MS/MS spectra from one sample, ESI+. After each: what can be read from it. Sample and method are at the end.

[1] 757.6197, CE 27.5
(86.096 8) [C5H12N+] (146.981 19) (184.073 100) (552.505 4) (574.487 5)
Which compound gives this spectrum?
Likely formula C43H85N2O6P ([M+H]+, ion C43H86N2O6P+). Confidence 0.87. The spectrum may be mixed. Retention time: 18.2 min.

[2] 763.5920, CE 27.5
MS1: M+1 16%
(86.096 4) [C5H12N+] (184.073 100) (185.077 33) (186.077 23) (187.081 3)
Identity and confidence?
Tentative composition C41H84N2O8P+. Confidence 0.68. Retention time: 18.2 min.

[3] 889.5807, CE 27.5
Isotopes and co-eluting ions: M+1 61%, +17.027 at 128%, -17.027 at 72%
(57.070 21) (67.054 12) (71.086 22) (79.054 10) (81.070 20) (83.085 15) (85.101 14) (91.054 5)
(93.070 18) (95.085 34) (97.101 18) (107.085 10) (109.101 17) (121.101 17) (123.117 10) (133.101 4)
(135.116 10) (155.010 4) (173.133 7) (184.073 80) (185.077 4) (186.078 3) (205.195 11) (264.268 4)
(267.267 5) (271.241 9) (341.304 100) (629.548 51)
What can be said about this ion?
By mass alone: 173.133 C13H17+, 135.116 C10H15+, 123.117 C9H15+, 121.101 C9H13+, 109.101 C8H13+, 107.085 C8H11+, 97.101 C7H13+, 95.085 C7H11+, 93.070 C7H9+, 85.101 C6H13+, 83.085 C6H11+, 81.070 C6H9+, 79.054 C6H7+, 71.086 C5H11+, 67.054 C5H7+, 57.070 C4H9+. Retention time: 18.2 min.

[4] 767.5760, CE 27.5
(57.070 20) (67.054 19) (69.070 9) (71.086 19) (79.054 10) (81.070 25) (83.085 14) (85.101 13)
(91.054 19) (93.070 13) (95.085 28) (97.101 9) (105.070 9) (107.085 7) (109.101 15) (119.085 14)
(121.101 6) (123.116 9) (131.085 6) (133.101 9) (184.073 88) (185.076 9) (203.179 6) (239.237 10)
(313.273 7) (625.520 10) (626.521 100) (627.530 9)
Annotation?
Tentative composition C44H81NO7P+. What was isolated is the M+1 isotope of that ion. Confidence 0.88. The spectrum may be mixed. Retention time: 18.2 min.

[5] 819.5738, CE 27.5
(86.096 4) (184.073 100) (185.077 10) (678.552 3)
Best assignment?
Probably PE 42:7, C47H80NO8P, as [M+H]+. What was isolated is the M+1 isotope of that ion. Confidence 0.80. The spectrum may be mixed. Retention time: 18.3 min.

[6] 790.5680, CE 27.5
(67.054 3) (81.070 3) (83.085 2) (86.096 4) [C5H12N+] (91.054 2) (93.070 3) (95.085 4) (109.101 2)
(121.101 2) (184.073 100) (649.517 10)
Identity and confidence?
Tentative composition C44H82NNaO7P+. Class: Glycerophospholipids. This ion alone may not settle the call. Confidence 0.82. The spectrum may be mixed. Retention time: 18.2 min.

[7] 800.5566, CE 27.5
(67.054 6) [C5H7+] (69.070 3) (79.054 6) [C6H7+] (81.070 8) [C6H9+] (86.096 7) [C5H12N+] (91.054 4) (93.070 6) [C7H9+] (95.085 7) [C7H11+]
(105.070 4) [C8H9+] (107.086 3) (119.085 4) (131.085 3) (133.101 3) (145.101 2) (184.073 100) (185.077 18)
(186.078 6) (318.315 3) (385.273 23) [C25H37O3+] (416.292 6) [C22H43NO4P+]
Which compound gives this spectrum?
Tentative composition C47H79NO7P+. This ion alone may not settle the call. Confidence 0.80. Retention time: 18.2 min.

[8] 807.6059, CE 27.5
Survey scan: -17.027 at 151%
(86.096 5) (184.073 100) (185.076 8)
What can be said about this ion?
Tentative composition C47H85NO7P+. Retention time: 18.2 min.

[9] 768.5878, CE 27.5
(57.070 5) [C4H9+] (67.054 8) [C5H7+] (69.070 5) [C5H9+] (71.086 4) [C5H11+] (79.054 3) (81.070 11) [C6H9+] (83.085 6) [C6H11+] (85.101 4)
(86.096 4) [C5H12N+] (91.054 4) (93.070 8) [C7H9+] (95.085 11) [C7H11+] (97.101 4) [C7H13+] (105.070 3) (107.085 5) [C8H11+] (109.101 7) [C8H13+]
(111.117 2) (119.086 3) (121.101 6) [C9H13+] (123.117 3) (131.086 2) (135.117 4) [C10H15+] (163.148 3) (184.073 100)
(185.077 3) (265.253 3) (626.522 4) (627.531 46)
Which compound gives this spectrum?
Tentative composition C44H83NO7P+. Class: Glycerophospholipids. Confidence 0.85. The spectrum may be mixed. Retention time: 18.2 min.

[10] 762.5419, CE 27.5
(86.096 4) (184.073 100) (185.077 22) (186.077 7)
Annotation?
Tentative composition C44H77NO7P+. Class: Glycerophospholipids. Confidence 0.78. The spectrum may be mixed. Retention time: 18.2 min.

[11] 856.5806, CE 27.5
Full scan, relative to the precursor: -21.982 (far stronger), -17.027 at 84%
(57.070 8) [C4H9+] (67.054 2) (71.086 4) [C5H11+] (81.070 8) [C6H9+] (83.085 3) (85.101 3) (86.096 44) [C5H12N+] (93.069 2)
(95.085 11) [C7H11+] (97.101 3) (102.128 2) (109.101 8) [C8H13+] (119.086 3) (123.116 7) [C9H15+] (146.981 89) [C2H5NaO4P+] (164.992 3)
(170.028 2) (184.073 13) (239.237 2) (327.259 2) (341.304 3) (513.234 4) (579.533 36) (651.532 13)
(673.516 100) (797.503 9)
Which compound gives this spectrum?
Likely formula C48H84NO8P ([M+Na]+, ion C48H84NNaO8P+). Class: Glycerophospholipids. Confidence 0.88. Retention time: 18.3 min.

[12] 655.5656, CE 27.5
(55.055 17) [C4H7+] (57.070 100) [C4H9+] (67.054 70) [C5H7+] (69.070 21) [C5H9+] (71.086 72) [C5H11+] (79.054 20) [C6H7+] (81.070 79) [C6H9+] (83.085 19) [C6H11+]
(85.101 63) [C6H13+] (91.054 62) [C7H7+] (93.070 33) [C7H9+] (95.085 98) [C7H11+] (97.101 42) [C7H13+] (105.070 56) [C8H9+] (107.085 16) [C8H11+] (109.101 61) [C8H13+]
(111.117 12) [C8H15+] (117.070 12) [C9H9+] (119.085 47) [C9H11+] (123.116 20) [C9H15+] (133.101 16) [C10H13+] (135.117 11) [C10H15+] (137.132 10) [C10H17+] (147.116 14) [C11H15+]
(203.178 16) [C15H23+] (332.368 11) (376.144 11) (655.564 75) [C43H75O4+ precursor]
Annotation?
Tentative composition C43H75O4+. Retention time: 18.3 min.

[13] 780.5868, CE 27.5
(57.070 6) [C4H9+] (67.054 7) [C5H7+] (69.070 5) [C5H9+] (71.086 5) [C5H11+] (79.054 5) [C6H7+] (81.070 10) [C6H9+] (83.085 6) [C6H11+] (85.101 5) [C6H13+]
(86.096 6) [C5H12N+] (91.054 7) [C7H7+] (93.070 5) [C7H9+] (95.085 12) [C7H11+] (97.101 6) [C7H13+] (105.070 5) [C8H9+] (107.085 4) (109.101 6) [C8H13+]
(117.069 3) (119.085 5) [C9H11+] (121.101 4) (123.116 3) (131.085 4) (133.101 4) (145.101 3) (147.116 2)
(184.073 100) (203.179 3) (353.304 15) [C22H41O3+] (639.533 31)
Which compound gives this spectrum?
Tentative composition C45H83NO7P+. This ion alone may not settle the call. Confidence 0.51. The spectrum may be mixed. Retention time: 18.3 min.

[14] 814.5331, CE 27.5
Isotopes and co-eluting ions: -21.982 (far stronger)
(57.070 20) [C4H9+] (67.054 16) [C5H7+] (69.070 10) [C5H9+] (71.086 18) [C5H11+] (81.070 27) [C6H9+] (83.085 15) [C6H11+] (85.101 16) [C6H13+] (86.096 17) [C5H12N+]
(93.070 17) [C7H9+] (95.085 29) [C7H11+] (97.101 14) [C7H13+] (107.085 11) [C8H11+] (109.101 17) [C8H13+] (120.966 32) (121.101 14) [C9H13+] (123.117 11) [C9H15+]
(146.981 22) [C2H5NaO4P+] (163.148 9) [C12H19+] (164.008 44) [C2H8NNaO4P+] (184.073 77) (185.077 24) (186.077 21) (341.304 25) [C21H41O3+] (629.549 100)
(631.505 10) (651.534 15) (673.515 55) [C43H70NaO4+] (755.496 12) [C43H73NaO7P+]
Which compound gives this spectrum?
Tentative composition C45H78NNaO8P+. Class: Glycerophospholipids. This ion alone may not settle the call. Confidence 0.81. Retention time: 18.2 min.

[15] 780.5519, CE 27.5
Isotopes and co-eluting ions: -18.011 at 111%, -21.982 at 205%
(57.070 3) (67.054 3) (71.085 2) (81.070 4) [C6H9+] (83.085 2) (86.096 5) [C5H12N+] (91.054 3) (93.070 2)
(95.085 5) [C7H11+] (97.101 2) (109.101 3) (119.086 2) (184.073 100) (353.304 6) [C22H41O3+] (639.534 12)
What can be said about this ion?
Tentative composition C42H80NNaO8P+. Class: Glycerophospholipids. This ion alone may not settle the call. Confidence 0.85. Retention time: 18.3 min.

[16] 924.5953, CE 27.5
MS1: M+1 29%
(55.055 4) (57.070 14) [C4H9+] (67.054 14) [C5H7+] (69.070 4) (71.086 13) [C5H11+] (79.054 11) [C6H7+] (81.070 17) [C6H9+] (83.085 8) [C6H11+]
(85.101 9) [C6H13+] (91.054 16) [C7H7+] (93.070 12) [C7H9+] (95.085 17) [C7H11+] (97.101 4) (105.070 13) [C8H9+] (107.085 5) [C8H11+] (109.101 12) [C8H13+]
(117.070 5) [C9H9+] (119.086 9) [C9H11+] (131.085 13) [C10H11+] (133.101 8) [C10H13+] (140.070 4) [C7H10NO2+] (158.081 18) [C7H12NO3+] (159.116 4) [C12H15+] (176.091 10) [C7H14NO4+]
(184.073 9) (220.037 23) [C7H11NO5P+] (341.304 8) [C21H41O3+] (651.533 100)
Annotation?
Tentative composition C50H87NO12P+. Confidence 0.58. Retention time: 18.2 min.

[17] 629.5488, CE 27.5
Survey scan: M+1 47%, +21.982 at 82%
(55.055 11) [C4H7+] (57.070 65) [C4H9+] (67.054 34) [C5H7+] (69.070 18) [C5H9+] (71.086 64) [C5H11+] (79.054 24) [C6H7+] (81.070 52) [C6H9+] (83.085 30) [C6H11+]
(85.101 42) [C6H13+] (91.054 12) [C7H7+] (93.070 42) [C7H9+] (95.085 71) [C7H11+] (97.101 28) [C7H13+] (105.070 10) [C8H9+] (107.085 30) [C8H11+] (109.101 38) [C8H13+]
(111.117 13) [C8H15+] (119.085 9) [C9H11+] (121.101 33) [C9H13+] (123.117 23) [C9H15+] (131.085 13) [C10H11+] (135.117 16) [C10H15+] (137.132 8) [C10H17+] (145.101 8) [C11H13+]
(267.267 8) (341.304 100) [C21H41O3+] (395.315 8) [C24H43O4+] (629.547 34) [C41H73O4+ precursor]
Annotation?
Tentative composition C41H73O4+. Confidence 0.74. Retention time: 18.2 min.

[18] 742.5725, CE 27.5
(57.070 4) (67.054 5) [C5H7+] (69.070 3) (71.086 4) [C5H11+] (81.070 7) [C6H9+] (83.085 6) [C6H11+] (85.101 4) (86.096 3)
(93.070 3) (95.085 9) [C7H11+] (97.101 3) (107.085 3) (109.101 5) [C8H13+] (119.085 2) (121.101 3) (123.117 4)
(133.101 2) (135.117 2) (155.010 2) (163.148 2) (184.073 100) (341.304 5) [C21H41O3+] (601.518 33) [C39H69O4+] (602.522 2)
What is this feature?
Likely formula C42H80NO7P ([M+H]+, ion C42H81NO7P+). Class: Glycerophospholipids. Confidence 0.84. The spectrum may be mixed. Retention time: 18.2 min.

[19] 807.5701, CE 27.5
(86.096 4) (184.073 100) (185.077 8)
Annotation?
Probably PC 38:6, C46H80NO8P, as [M+H]+. What was isolated is the M+1 isotope of that ion. Confidence 0.82. The spectrum may be mixed. Retention time: 18.2 min.

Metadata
Mass spectrometer: Thermo Q Exactive Orbitrap
This injection: method: positive mode; run type: pooled QC; genotype: WT; treatment: Control Diet; sample source: Heart; material: Heart
Dataset: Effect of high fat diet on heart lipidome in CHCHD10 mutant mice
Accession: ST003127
